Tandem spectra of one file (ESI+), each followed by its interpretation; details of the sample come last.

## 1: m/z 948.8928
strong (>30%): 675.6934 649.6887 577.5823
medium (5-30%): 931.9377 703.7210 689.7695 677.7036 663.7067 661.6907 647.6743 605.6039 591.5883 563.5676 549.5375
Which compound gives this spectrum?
Ion formula C60H118NO6+; adduct and structure open. A better scan would help confirm this. Eluted at 1783 s.

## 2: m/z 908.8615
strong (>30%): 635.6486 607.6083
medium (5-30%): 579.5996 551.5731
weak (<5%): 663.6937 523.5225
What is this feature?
Ion formula C57H114NO6+; adduct and structure open. Eluted at 1767 s.

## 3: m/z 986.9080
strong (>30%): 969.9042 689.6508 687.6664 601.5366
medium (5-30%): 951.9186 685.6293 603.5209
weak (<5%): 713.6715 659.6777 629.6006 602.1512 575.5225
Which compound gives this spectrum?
Ion formula probably C63H120NO6+. Confidence 0.79. Eluted at 1769 s.
Annotated peaks: 601.5366: C36H73O6+ | 603.5209: C38H69NO4+• | 687.6664: C46H87O3+ | 969.9042: C63H119NO5+•

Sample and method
Sample origin: Homo sapiens
MS platform: LTQ Velos ETD
Study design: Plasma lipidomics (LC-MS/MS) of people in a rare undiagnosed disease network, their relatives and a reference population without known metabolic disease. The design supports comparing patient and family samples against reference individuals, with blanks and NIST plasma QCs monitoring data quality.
Run details: material: blood plasma; clinical group: undiagnosed disease network participant (proband or relative); method: LC-MS/MS lipidomics positive mode
Title: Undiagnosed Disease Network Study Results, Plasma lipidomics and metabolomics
